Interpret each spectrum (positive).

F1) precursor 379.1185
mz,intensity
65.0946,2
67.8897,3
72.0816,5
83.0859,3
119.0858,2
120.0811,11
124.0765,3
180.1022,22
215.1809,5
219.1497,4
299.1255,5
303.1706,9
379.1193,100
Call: Small ions: 120.0811 C8H10N+, 119.0858 C9H11+, 83.0859 C6H11+. Often a marker: 120.0811 (phenylalanine immonium); isomers are possible. RT 3.2 min.

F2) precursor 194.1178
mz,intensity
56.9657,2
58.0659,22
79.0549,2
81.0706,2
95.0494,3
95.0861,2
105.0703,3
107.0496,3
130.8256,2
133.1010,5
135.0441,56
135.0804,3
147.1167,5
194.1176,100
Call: [M]+ of C11H16NO2; best candidate, uncertain: (4-carboxyphenyl)methyl-trimethylazanium, C[N+](C)(C)Cc1ccc(C(=O)O)cc1. Confidence 0.55. RT 3.2 min.
Annotated peaks: 194.1176 C11H16NO2+ (precursor); 135.0804 C9H11O+; 135.0441 C8H7O2+; 133.1010 C10H13+; 107.0496 C7H7O+; 105.0703 C8H9+; 95.0494 C6H7O+; 81.0706 C6H9+; 58.0659 C3H8N+
Structure candidates for C11H16NO2 [M]+, most likely first: (4-carboxyphenyl)methyl-trimethylazanium, C[N+](C)(C)Cc1ccc(C(=O)O)cc1 55%; (3-carboxyphenyl)methyl-trimethylazanium, C[N+](C)(C)Cc1cccc(C(=O)O)c1 6%; other 39%

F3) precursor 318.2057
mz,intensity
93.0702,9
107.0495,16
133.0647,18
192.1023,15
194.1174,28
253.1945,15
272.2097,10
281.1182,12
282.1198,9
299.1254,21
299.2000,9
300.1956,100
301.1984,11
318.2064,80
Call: Best ion formula, uncertain: C19H28NO3+. Confidence 0.72. RT 3.3 min.
Annotated peaks: 318.2064 C19H28NO3+ (precursor); 300.1956 C19H26NO2+; 194.1174 C11H16NO2+; 192.1023 C11H14NO2+; 133.0647 C9H9O+; 107.0495 C7H7O+; 93.0702 C7H9+

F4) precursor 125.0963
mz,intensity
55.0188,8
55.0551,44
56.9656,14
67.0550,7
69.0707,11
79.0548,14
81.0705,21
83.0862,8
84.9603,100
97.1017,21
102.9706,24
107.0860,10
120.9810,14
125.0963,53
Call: C8H13O+; most likely C8H12O as [M+H]+. No structure assigned. RT 3.2 min.

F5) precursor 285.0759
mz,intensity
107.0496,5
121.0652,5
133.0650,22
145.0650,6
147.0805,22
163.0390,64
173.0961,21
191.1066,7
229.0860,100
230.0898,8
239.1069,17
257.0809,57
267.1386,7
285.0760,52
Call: [M+H]+ of C16H12O5; probably Prunetin, COc1cc(O)c2c(=O)c(-c3ccc(O)cc3)coc2c1 or a near isomer. Confidence 0.71. RT 3.2 min.
Annotated peaks: 285.0760 C16H13O5+ (precursor); 257.0809 C15H13O4+; 229.0860 C14H13O3+; 163.0390 C9H7O3+; 145.0650 C10H9O+; 133.0650 C9H9O+; 121.0652 C8H9O+; 107.0496 C7H7O+
Structure candidates for C16H12O5 [M+H]+, most likely first: Prunetin, COc1cc(O)c2c(=O)c(-c3ccc(O)cc3)coc2c1 48%; other 52%

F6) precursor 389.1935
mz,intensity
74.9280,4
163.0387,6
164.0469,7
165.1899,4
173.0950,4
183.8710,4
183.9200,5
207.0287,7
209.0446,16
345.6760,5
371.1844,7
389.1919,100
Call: Best ion formula, uncertain: C20H30NaO6+. Confidence 0.72. RT 3.2 min.
Annotated peaks: 389.1919 C20H30NaO6+ (precursor); 371.1844 C20H28NaO5+; 209.0446 C10H9O5+; 207.0287 C10H7O5+; 164.0469 C9H8O3+•; 163.0387 C9H7O3+

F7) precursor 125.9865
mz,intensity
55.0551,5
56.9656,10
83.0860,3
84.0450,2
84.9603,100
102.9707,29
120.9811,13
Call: Probably not a sample metabolite as such: calcium adduct ion, CaC3H4NO2+. Confidence 0.65. RT 3.2 min.

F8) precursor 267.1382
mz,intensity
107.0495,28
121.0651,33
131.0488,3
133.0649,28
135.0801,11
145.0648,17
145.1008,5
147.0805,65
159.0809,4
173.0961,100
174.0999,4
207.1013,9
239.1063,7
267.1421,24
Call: Best ion formula, uncertain: C18H19O2+. A better scan would help confirm this. Confidence 0.89. RT 3.2 min.
Annotated peaks: 239.1063 C16H15O2+; 173.0961 C12H13O+; 147.0805 C10H11O+; 145.1008 C11H13+; 145.0648 C10H9O+; 135.0801 C9H11O+; 133.0649 C9H9O+; 121.0651 C8H9O+; 107.0495 C7H7O+
Structure candidates for C18H18O2 [M+H]+, most likely first: C=CCc1ccc2c(c1)C(C)C(c1ccc(O)cc1)O2 18%; Dienestrol, CC=C(C(=CC)c1ccc(O)cc1)c1ccc(O)cc1 3%; other 79%

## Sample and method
Sample origin: Rattus norvegicus
MS platform: Q Exactive
Study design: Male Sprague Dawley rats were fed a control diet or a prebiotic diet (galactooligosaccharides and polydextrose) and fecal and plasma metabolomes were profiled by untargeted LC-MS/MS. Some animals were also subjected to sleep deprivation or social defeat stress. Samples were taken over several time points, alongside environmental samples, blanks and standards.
Material: feces
Strain: Sprague Dawley
Time: time point 2
Extract: methanol-water methanol-water (1:1)
Latitude and longitude as deposited: 42.06 N, 87.67 W
Method: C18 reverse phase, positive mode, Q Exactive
Treatment: control diet
Data set: ONR Primary - Stool and Plasma
Tags: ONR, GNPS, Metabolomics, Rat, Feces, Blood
